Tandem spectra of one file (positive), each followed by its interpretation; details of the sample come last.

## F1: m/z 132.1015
strong (>30%): 132.101 [precursor]
medium (5-30%): 86.096 [C5H12N+ (loss of CH2O2)] 90.056 [C3H8NO2+ (loss of C3H6)] 114.091 [C6H12NO+ (loss of H2O)]
weak (<5%): 87.098 88.074 98.059 115.049 115.088 116.055
Call: [M+H]+ of C6H13NO2; a weak lead is Leucine, CC(C)CC(N)C(=O)O or something close to it. Class: Carboxylic acids and derivatives. Estimated probability 0.53. RT = 18 s.
Structure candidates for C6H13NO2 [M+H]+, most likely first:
- Leucine, CC(C)CC(N)C(=O)O: 53%
- Isoleucine, CCC(C)C(N)C(=O)O: 6%
- none of these: 41%

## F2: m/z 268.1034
strong (>30%): 136.061 [C5H6N5+] 268.102 [precursor]
medium (5-30%): 130.085 137.046 [C5H5N4O+] 137.061
weak (<5%): 118.085 141.014 152.057 [C5H6N5O+]
Call: Tentatively Adenosine, Nc1ncnc2c1ncn2C1OC(CO)C(O)C1O (C10H13N5O4, [M+H]+). Class: Purine nucleosides. Estimated probability 0.70. RT = 19 s.
Structure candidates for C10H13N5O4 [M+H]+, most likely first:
- Adenosine, Nc1ncnc2c1ncn2C1OC(CO)C(O)C1O: 70%
- none of these: 30%

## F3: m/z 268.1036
strong (>30%): 136.062 [C5H6N5+ protonated adenine] 268.104 [precursor]
medium (5-30%): 137.047 [C7H7NO2+•]
weak (<5%): 118.086 119.035 130.086 [C6H12NO2+] 152.058 156.075 209.129
Call: [M+H]+ of C10H13N5O4, probably Adenosine, Nc1ncnc2c1ncn2C1OC(CO)C(O)C1O. Class: Purine nucleosides. Estimated probability 0.81. RT = 20 s.
Structure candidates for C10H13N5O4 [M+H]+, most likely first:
- Adenosine, Nc1ncnc2c1ncn2C1OC(CO)C(O)C1O: 81%
- none of these: 19%

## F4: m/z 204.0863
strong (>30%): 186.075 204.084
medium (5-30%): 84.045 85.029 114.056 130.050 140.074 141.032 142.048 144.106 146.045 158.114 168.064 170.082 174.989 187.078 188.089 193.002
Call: Neutral losses: H2O to 186.075. Fragments with one fitting formula: 170.082 C8H12NO3+, 146.045 C5H8NO4+. Formula: undetermined. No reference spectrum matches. RT = 21 s

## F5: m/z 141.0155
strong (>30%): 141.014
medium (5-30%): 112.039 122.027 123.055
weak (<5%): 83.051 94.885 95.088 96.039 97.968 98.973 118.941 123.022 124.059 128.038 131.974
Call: Formula: undetermined. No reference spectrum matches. RT = 22 s

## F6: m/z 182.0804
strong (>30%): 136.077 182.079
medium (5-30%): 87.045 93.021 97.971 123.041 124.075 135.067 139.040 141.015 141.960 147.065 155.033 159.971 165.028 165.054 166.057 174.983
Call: Neutral losses: NH3 to 165.054. Fragments with one fitting formula: 124.075 C7H10NO+. Formula: undetermined. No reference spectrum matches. RT = 23 s

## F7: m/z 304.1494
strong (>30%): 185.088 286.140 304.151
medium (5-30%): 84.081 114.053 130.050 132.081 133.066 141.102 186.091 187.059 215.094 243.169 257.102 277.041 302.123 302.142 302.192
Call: Neutral losses: H2O to 286.140. Fragments with one fitting formula: 141.102 C7H13N2O+, 132.081 C9H10N+, 130.050 C5H8NO3+. Formula: undetermined. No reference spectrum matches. RT = 23 s

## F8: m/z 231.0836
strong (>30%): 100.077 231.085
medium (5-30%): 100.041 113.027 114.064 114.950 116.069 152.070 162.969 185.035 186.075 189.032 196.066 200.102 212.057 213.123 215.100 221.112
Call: Best ion formula, uncertain: C8H16NaO6+. Another ion of the same compound would help confirm this. RT = 24 s

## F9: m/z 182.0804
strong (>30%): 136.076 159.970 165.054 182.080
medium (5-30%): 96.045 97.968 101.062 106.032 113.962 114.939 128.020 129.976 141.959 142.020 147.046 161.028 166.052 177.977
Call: [M+H]+ of C9H11NO3, probably Tyrosine, NC(Cc1ccc(O)cc1)C(=O)O. RT = 24 s

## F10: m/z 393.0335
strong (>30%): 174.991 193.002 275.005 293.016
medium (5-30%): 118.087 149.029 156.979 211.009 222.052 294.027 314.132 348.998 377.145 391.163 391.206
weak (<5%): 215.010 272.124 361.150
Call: Likely metal adduct ion. Estimated probability 0.52. RT = 24 s

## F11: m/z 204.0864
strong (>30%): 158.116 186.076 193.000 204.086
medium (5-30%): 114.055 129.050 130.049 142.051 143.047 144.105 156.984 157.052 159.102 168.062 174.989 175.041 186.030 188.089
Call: Composition C8H14NO5+; not identified further. RT = 25 s

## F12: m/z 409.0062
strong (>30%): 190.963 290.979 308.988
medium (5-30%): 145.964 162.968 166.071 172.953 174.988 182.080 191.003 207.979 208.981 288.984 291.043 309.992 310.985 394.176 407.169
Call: Likely inorganic or metal-containing ion. A better scan would help confirm this. Estimated probability 0.78. RT = 25 s

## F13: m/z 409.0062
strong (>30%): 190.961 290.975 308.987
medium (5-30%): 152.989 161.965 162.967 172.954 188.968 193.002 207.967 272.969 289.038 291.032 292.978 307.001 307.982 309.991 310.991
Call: Likely inorganic or metal-containing ion. A better scan would help confirm this. Estimated probability 0.78. RT = 26 s

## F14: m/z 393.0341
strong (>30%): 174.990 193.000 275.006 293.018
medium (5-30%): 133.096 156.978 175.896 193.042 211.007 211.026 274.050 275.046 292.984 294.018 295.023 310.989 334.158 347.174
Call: Likely metal adduct ion. Estimated probability 0.52. RT = 27 s

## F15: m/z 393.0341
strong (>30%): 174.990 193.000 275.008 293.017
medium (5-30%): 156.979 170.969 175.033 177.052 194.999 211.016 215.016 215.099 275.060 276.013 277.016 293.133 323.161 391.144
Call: Likely metal adduct ion. Estimated probability 0.52. RT = 28 s

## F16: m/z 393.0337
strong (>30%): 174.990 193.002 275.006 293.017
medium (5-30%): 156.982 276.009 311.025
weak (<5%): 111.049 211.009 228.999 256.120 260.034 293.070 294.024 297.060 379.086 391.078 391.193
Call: Likely metal adduct ion. Estimated probability 0.52. RT = 29 s

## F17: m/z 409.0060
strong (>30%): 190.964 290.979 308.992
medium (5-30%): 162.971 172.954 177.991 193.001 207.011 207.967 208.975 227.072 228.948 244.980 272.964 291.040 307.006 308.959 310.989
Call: Likely inorganic or metal-containing ion. Estimated probability 0.80. RT = 30 s

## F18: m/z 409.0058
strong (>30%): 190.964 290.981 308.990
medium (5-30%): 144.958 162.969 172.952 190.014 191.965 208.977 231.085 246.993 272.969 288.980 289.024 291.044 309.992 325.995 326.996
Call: Likely inorganic or metal-containing ion. Estimated probability 0.80. RT = 31 s

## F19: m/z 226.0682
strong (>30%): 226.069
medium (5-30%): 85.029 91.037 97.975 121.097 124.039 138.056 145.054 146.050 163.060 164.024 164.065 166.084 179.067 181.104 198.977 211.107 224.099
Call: Composition C8H13NNaO5+; not identified further. Another ion of the same compound would help confirm this. RT = 31 s

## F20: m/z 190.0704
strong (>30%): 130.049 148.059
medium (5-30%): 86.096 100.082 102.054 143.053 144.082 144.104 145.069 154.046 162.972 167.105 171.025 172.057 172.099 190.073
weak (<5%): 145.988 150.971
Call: Composition C7H12NO5+; not identified further. A better scan would help confirm this. RT = 32 s

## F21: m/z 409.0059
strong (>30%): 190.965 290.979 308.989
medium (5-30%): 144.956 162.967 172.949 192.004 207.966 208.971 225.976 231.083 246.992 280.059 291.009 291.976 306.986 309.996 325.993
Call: Likely inorganic or metal-containing ion. Estimated probability 0.80. RT = 32 s

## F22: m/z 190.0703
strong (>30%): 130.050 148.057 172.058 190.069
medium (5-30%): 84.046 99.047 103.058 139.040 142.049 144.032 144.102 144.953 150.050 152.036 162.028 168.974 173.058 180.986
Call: C7H12NO5+; most likely C7H11NO5 as [M+H]+. No structure assigned. RT = 33 s

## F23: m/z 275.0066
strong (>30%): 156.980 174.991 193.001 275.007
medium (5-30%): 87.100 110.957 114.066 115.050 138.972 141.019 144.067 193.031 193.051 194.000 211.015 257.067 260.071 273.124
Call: Fragments with one fitting formula: 115.050 C4H7N2O2+. Formula: undetermined. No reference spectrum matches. RT = 34 s

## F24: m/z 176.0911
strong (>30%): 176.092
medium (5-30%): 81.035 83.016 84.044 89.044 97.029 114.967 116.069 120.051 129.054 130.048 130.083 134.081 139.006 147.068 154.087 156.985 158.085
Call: C7H14NO4+; most likely C7H13NO4 as [M+H]+. No structure assigned. RT = 35 s

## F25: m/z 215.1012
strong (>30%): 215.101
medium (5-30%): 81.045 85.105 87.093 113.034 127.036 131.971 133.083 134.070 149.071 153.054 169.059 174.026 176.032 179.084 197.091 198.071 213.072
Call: Neutral losses: H2O to 197.091, C2H6O to 169.059. Fragments with one fitting formula: 153.054 C8H9O3+, 113.034 C4H5N2O2+, 81.045 C4H5N2+. Formula: undetermined. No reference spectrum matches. RT = 37 s

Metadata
Sample origin: Mus musculus
Instrument: maXis
Material: feces
Treatment: poly I:C, Streptococcus
Study: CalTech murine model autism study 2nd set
